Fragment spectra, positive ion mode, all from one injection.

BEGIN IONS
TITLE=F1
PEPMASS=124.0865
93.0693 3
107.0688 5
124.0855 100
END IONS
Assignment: Tentative composition C6H10N3+. A better scan would help confirm this. tR 10.8 min.

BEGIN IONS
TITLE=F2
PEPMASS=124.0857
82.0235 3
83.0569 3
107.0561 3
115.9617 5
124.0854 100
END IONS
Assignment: Tentative composition C6H10N3+. A better scan would help confirm this. tR 11.4 min.

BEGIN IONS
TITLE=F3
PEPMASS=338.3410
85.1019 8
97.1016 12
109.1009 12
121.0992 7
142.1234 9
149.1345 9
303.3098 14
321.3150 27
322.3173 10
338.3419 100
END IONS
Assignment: Mass differences fit NH3 to 321.3150. Probably FA 22:1 amide, C22H43NO, as [M+H]+. tR 11.4 min.

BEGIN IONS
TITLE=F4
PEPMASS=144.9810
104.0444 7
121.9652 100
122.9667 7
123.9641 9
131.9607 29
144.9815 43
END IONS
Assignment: Reads as inorganic or metal-containing ion. tR 11.6 min.

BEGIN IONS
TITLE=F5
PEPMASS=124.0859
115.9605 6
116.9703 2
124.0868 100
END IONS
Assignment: The ion is C6H10N3+. A better scan would help confirm this. tR 11.9 min.

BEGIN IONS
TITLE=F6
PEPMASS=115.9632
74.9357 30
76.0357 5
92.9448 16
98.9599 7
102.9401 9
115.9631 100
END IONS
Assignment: Reads as inorganic or metal-containing ion. A better scan would help confirm this. tR 11.9 min.

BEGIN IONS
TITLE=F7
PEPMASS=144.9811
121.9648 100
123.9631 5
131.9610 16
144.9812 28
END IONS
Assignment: Reads as inorganic or metal-containing ion. tR 12.2 min.

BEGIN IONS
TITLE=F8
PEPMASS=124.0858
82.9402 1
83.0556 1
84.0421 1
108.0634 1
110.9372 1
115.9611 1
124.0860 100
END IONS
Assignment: Tentative composition C6H10N3+. A better scan would help confirm this. tR 12.4 min.

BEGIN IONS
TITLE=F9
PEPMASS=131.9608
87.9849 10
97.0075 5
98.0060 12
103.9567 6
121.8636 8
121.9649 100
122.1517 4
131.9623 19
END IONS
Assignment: Reads as inorganic or metal-containing ion. tR 12.5 min.

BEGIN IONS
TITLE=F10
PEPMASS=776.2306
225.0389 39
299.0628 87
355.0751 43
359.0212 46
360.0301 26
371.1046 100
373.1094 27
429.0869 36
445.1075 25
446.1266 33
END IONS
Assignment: Reads as siloxane background ion. A better scan would help confirm this. tR 12.8 min.

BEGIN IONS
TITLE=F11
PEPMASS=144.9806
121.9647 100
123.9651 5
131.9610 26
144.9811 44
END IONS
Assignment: Reads as inorganic or metal-containing ion. A better scan would help confirm this. tR 12.8 min.

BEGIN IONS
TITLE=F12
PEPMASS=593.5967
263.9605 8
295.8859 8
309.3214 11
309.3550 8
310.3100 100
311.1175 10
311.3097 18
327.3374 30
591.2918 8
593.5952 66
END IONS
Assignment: Likely formula C38H76N2O2 ([M+H]+, ion C38H77N2O2+). Likely class: Fatty Acyls. tR 13.0 min.
Possible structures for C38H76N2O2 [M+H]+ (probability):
  CCCCCCCCCCCCCCCCCC(=O)NCCNC(=O)CCCCCCCCCCCCCCCCC: 0.38
  CC(C)CCCCCCCCCCCCCCC(=O)NCCNC(=O)CCCCCCCCCCCCCCC(C)C: 0.05
  none of these: 0.57

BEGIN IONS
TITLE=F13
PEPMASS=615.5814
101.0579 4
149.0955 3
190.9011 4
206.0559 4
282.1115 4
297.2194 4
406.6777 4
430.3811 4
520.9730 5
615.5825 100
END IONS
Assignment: Tentative composition C38H76N2NaO2+. This ion alone may not settle the call. tR 13.1 min.

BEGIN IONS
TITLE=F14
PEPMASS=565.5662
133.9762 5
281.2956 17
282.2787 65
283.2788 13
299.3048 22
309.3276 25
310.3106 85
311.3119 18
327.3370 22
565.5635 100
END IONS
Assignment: Likely N-[2-(hexadecanoylamino)ethyl]octadecanamide, CCCCCCCCCCCCCCCCCC(=O)NCCNC(=O)CCCCCCCCCCCCCCC or a close isomer (C36H72N2O2, [M+H]+). tR 13.1 min.
Possible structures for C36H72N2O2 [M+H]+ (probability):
  N-[2-(hexadecanoylamino)ethyl]octadecanamide, CCCCCCCCCCCCCCCCCC(=O)NCCNC(=O)CCCCCCCCCCCCCCC: 0.71
  none of these: 0.29

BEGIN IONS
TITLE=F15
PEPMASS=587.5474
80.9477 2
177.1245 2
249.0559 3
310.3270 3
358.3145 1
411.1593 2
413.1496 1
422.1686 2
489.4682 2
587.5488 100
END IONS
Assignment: The ion is C36H72N2NaO2+. This ion alone may not settle the call. tR 13.1 min.

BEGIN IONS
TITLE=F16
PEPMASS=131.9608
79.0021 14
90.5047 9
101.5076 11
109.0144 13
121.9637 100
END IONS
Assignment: Reads as inorganic or metal-containing ion. A better scan would help confirm this. tR 13.3 min.

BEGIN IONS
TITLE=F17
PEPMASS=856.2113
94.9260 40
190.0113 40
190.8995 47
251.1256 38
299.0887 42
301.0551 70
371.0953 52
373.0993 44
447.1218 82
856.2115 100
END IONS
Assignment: Tentative composition C42H40NaO18+. What was isolated is the M+1 isotope of that ion. tR 13.4 min.

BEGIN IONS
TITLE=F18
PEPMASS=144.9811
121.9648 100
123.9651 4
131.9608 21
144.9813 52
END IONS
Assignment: Reads as inorganic or metal-containing ion. tR 13.6 min.

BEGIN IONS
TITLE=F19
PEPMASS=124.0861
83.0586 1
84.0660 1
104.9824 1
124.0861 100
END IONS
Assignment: The ion is C6H10N3+. A better scan would help confirm this. tR 14.0 min.

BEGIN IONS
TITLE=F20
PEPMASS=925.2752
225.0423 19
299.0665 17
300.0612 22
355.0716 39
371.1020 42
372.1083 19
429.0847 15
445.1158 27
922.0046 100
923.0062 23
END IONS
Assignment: Reads as siloxane background ion. A better scan would help confirm this. tR 14.1 min.

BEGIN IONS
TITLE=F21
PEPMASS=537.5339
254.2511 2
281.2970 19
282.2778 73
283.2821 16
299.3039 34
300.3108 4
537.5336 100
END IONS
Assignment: Likely formula C34H68N2O2 ([M+H]+, ion C34H69N2O2+). A better scan would help confirm this. tR 14.3 min.
Possible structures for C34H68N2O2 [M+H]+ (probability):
  N-[2-(hexadecanoylamino)ethyl]hexadecanamide, CCCCCCCCCCCCCCCC(=O)NCCNC(=O)CCCCCCCCCCCCCCC: 0.45
  none of these: 0.55

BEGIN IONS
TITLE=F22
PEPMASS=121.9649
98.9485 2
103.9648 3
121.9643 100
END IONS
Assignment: Reads as inorganic or metal-containing ion. A better scan would help confirm this. tR 14.4 min.

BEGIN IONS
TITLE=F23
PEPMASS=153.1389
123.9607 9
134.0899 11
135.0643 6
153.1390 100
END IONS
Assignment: Tentative composition C9H17N2+. A better scan would help confirm this. tR 14.5 min.

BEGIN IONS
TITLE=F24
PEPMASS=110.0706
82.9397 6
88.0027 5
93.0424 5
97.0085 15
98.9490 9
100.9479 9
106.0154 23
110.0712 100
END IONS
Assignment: The ion is C5H8N3+. A better scan would help confirm this. tR 14.6 min.

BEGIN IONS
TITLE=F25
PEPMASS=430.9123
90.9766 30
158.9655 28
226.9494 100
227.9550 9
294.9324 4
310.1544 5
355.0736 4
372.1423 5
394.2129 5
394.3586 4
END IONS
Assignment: Reads as inorganic or metal-containing ion. tR 14.6 min.

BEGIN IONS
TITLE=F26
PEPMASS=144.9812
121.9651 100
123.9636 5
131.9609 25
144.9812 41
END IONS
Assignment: Reads as inorganic or metal-containing ion. tR 14.6 min.

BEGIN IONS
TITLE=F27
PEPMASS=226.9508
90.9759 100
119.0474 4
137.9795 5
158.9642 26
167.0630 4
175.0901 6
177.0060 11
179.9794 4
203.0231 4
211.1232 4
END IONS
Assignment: Likely salt cluster ion: C3H3O6Na4+. A better scan would help confirm this. tR 14.6 min.

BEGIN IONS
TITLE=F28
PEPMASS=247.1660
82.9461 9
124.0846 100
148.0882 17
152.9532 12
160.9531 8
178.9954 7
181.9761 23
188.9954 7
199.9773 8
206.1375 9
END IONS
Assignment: The ion is C12H19N6+. A better scan would help confirm this. Some main peaks are unassigned, so the spectrum may be mixed. tR 14.7 min.

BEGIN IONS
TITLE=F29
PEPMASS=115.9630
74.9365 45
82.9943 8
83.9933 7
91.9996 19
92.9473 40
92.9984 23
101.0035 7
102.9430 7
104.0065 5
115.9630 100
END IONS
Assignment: Reads as inorganic or metal-containing ion. A better scan would help confirm this. tR 14.7 min.

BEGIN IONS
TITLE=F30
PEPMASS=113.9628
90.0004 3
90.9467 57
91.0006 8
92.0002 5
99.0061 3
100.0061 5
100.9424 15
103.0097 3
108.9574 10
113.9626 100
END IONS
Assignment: Reads as inorganic or metal-containing ion. tR 14.7 min.

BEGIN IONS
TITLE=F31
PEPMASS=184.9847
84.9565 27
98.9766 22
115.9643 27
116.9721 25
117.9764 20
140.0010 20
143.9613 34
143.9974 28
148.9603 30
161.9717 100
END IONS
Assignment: Reads as inorganic or metal-containing ion. A better scan would help confirm this. tR 14.7 min.

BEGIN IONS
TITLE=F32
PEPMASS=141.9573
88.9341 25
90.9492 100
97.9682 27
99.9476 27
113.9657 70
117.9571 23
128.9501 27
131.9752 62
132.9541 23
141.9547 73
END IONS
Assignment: Reads as inorganic or metal-containing ion. tR 14.7 min.

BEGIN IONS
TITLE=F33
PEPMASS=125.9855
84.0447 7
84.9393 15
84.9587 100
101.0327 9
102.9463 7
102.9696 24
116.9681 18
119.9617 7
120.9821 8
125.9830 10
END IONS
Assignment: Reads as inorganic or metal-containing ion. tR 14.8 min.

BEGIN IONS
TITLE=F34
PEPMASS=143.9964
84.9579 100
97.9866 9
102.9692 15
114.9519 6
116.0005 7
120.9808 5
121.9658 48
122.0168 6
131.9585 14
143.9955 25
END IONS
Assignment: Reads as inorganic or metal-containing ion. tR 14.8 min.

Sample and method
Species: Citrus sinensis
Mass spectrometer: maXis 4G
Study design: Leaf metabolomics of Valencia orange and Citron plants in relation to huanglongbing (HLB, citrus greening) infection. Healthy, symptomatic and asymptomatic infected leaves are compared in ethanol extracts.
Strain: Valencia orange
Extract: ethanol
Material: leaf
Data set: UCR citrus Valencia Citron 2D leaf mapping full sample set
